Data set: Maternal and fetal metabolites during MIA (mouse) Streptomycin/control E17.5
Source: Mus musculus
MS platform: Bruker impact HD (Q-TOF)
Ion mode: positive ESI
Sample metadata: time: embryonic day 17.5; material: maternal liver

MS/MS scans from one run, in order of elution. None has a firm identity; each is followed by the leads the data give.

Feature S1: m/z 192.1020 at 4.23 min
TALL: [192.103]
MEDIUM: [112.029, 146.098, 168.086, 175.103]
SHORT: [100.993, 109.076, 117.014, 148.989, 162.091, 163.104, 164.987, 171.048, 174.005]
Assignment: Best ion formula, uncertain: C11H14NO2+.

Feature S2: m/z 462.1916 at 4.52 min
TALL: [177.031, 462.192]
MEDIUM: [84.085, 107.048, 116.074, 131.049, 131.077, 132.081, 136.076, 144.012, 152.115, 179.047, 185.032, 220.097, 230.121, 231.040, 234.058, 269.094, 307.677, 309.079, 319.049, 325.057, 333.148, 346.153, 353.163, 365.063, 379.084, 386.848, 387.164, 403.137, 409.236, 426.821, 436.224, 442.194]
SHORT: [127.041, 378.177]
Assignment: Losses from the precursor: C5H7NO3 to 333.148. Formula candidates: C19H32N3O8S+, score 0.08. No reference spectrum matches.

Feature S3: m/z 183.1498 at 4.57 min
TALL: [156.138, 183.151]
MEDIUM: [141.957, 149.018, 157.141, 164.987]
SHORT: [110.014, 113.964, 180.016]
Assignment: Ion C10H19N2O+, likely [M+H]+ of C10H18N2O; structure open. This scan alone may not settle the call.
Assigned peaks: 156.138 = C9H18NO+ loss of HCN | 183.151 = C10H19N2O+ precursor

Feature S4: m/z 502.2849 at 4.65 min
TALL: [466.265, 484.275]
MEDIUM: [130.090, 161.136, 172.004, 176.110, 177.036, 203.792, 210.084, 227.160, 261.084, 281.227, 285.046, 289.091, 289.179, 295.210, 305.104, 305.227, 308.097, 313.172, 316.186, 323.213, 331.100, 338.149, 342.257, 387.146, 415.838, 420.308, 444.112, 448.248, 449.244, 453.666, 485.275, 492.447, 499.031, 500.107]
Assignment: Best ion formula, uncertain: C25H44NO7S+. This scan alone may not settle the call.

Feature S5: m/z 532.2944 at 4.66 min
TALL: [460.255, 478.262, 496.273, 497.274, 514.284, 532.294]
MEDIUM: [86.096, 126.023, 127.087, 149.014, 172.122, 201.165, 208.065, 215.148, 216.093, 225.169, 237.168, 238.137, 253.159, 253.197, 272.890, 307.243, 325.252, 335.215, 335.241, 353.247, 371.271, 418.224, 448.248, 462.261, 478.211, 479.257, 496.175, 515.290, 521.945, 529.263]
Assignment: Ion C26H46NO8S+, likely [M+H]+ of C26H45NO8S; structure open. Likely class: Steroids and steroid derivatives.
Assigned peaks: 86.096 = C5H12N+ | 126.023 = C2H8NO3S+ | 201.165 = C15H21+ | 208.065 = C7H14NO4S+ | 215.148 = C12H23OS+ | 225.169 = C14H25S+ | 237.168 = C15H25S+ | 253.159 = C18H21O+ | 307.243 = C23H31+ | 325.252 = C23H33O+ | 353.247 = C24H33O2+ loss of C2H13NO6S | 460.255 = C26H38NO4S+ loss of H8O4 | 478.262 = C26H40NO5S+ loss of 3 H2O | 496.273 = C26H42NO6S+ loss of 2 H2O | 514.284 = C26H44NO7S+ loss of H2O | 532.294 = C26H46NO8S+ precursor

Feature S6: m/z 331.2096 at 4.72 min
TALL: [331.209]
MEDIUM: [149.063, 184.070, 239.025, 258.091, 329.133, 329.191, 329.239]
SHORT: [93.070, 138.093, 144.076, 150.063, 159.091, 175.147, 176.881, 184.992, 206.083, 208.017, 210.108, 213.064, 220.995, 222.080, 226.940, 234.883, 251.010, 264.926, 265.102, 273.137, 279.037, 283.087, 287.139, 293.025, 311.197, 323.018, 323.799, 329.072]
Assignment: Small ions: 144.076 C5H10N3O2+, 138.093 C8H12NO+, 93.070 C7H9+. No formula scored well. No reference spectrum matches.

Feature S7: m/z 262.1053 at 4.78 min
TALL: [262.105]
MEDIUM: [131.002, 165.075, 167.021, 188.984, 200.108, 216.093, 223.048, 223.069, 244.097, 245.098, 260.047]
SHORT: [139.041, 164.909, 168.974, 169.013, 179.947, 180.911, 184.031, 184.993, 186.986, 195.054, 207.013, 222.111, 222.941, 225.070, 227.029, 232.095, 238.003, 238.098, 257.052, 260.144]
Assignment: Best ion formula, uncertain: C12H17NNaO4+. This scan alone may not settle the call.

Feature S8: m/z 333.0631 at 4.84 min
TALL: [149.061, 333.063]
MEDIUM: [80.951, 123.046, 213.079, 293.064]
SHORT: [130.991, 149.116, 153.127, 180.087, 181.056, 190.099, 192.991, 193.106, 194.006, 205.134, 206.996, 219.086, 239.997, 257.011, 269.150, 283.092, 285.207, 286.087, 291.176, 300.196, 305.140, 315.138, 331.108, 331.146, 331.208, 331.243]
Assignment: Likely Sulfadimethoxine, COc1cc(NS(=O)(=O)c2ccc(N)cc2)nc(OC)n1 (C12H14N4O4S, [M+Na]+). Likely class: Benzene and substituted derivatives. This ion alone may not settle the call.
Assigned peaks: 130.991 = C3H3N2O2S+ | 149.061 = C9H9O2+ loss of C3H5N4NaO2S | 181.056 = C7H9N4S+ loss of C5H5NaO4 | 190.099 = C10H12N3O+ loss of C2H2NNaO3S | 206.996 = C5H4N4NaO2S+ loss of C7H10O2 | 219.086 = C8H12N4NaO2+ loss of C4H2O2S | 257.011 = C9H6N4NaO2S+ loss of C3H8O2 | 333.063 = C12H14N4NaO4S+ precursor

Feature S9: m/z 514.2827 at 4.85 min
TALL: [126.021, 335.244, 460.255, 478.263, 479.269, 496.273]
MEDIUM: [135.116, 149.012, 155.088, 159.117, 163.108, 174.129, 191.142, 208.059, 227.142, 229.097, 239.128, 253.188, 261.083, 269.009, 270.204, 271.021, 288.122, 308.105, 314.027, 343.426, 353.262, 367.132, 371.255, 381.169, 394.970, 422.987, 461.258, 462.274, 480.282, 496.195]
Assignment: Best ion formula, uncertain: C26H44NO7S+. Likely class: Steroids and steroid derivatives.
Possible structures for C26H43NO7S [M+H]+ (probability): 7-oxo-taurodeoxycholate, CC(CCC(=O)NCCS(=O)(=O)O)C1CCC2C3C(=O)CC4CC(O)CCC4(C)C3CC(O)C12C 0.31 | CC(CCC(=O)NCCS(=O)(=O)O)C1CCC23C4C(CC(O)C12C)C1(C)CCC(O)CC1CC43O 0.04 | other 0.65
Assigned peaks: 135.116 = C10H15+ | 155.088 = C9H15S+ | 159.117 = C12H15+ | 174.129 = C12H16N+ | 239.128 = C13H19O4+ | 335.244 = C17H35O6+ loss of C9H9NOS | 460.255 = C26H38NO4S+ loss of 3 H2O | 478.263 = C26H40NO5S+ loss of 2 H2O | 496.273 = C26H42NO6S+ loss of H2O

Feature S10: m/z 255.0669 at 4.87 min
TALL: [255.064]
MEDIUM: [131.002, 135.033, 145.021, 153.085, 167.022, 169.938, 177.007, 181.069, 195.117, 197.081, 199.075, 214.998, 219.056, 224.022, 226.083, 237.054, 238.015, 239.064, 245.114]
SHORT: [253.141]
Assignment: Best ion formula, uncertain: C15H11O4+. This scan alone may not settle the call.

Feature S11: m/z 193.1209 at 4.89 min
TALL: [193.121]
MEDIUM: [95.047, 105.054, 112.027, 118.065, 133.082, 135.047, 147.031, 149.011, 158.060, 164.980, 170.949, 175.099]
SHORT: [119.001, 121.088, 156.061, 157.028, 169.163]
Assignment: Best ion formula, uncertain: C10H18NaO2+. This scan alone may not settle the call.

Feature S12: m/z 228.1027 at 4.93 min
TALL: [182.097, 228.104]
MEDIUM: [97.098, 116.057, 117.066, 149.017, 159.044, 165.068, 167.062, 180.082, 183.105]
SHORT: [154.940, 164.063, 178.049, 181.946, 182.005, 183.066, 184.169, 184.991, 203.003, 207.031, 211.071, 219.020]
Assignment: Ion C14H14NO2+, likely [M+H]+ of C14H13NO2; structure open.
Assigned peaks: 159.044 = C10H7O2+ loss of C4H7N | 180.082 = C13H10N+ loss of CH4O2 | 182.097 = C13H12N+ loss of CH2O2 | 228.104 = C14H14NO2+ precursor

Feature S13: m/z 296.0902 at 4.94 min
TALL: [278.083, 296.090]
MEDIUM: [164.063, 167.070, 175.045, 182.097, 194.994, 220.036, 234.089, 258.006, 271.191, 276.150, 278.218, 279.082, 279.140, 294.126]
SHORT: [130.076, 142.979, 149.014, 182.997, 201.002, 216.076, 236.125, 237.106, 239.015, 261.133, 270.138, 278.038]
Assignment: Best ion formula, uncertain: C15H15NNaO4+. This ion alone may not settle the call.

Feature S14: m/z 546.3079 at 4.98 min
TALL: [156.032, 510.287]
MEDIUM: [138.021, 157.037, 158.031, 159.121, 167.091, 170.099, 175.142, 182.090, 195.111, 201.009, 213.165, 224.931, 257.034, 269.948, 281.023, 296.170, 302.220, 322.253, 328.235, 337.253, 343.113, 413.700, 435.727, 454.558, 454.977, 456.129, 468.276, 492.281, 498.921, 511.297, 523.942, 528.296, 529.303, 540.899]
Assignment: Best ion formula, uncertain: C27H48NO8S+. Likely class: Steroids and steroid derivatives.
Possible structures for C27H47NO8S [M+H]+ (probability): CC(CCC(=O)NC(CO)CS(=O)(=O)O)C1CCC2C3C(O)CC4CC(O)CCC4(C)C3CC(O)C12C 0.38 | other 0.62
Assigned peaks: 156.032 = C3H10NO4S+ | 158.031 = C2H8NO7+ | 159.121 = C9H19S+ | 167.091 = C6H15O5+ | 170.099 = C9H16NS+ | 213.165 = C16H21+ | 257.034 = C7H13O8S+ | 337.253 = C24H33O+ | 492.281 = C27H42NO5S+ loss of 3 H2O | 510.287 = C27H44NO6S+ loss of 2 H2O | 528.296 = C27H46NO7S+ loss of H2O

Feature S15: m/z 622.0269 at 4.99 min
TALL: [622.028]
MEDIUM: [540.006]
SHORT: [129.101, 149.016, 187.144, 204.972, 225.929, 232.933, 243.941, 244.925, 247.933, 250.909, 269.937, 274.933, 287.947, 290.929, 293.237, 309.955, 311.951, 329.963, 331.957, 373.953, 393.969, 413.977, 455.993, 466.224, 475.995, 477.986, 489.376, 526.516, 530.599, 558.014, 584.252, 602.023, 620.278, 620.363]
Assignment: Losses from the precursor: HF to 602.023, CH2O2 + H2O to 558.014. No formula scored well. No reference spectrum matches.
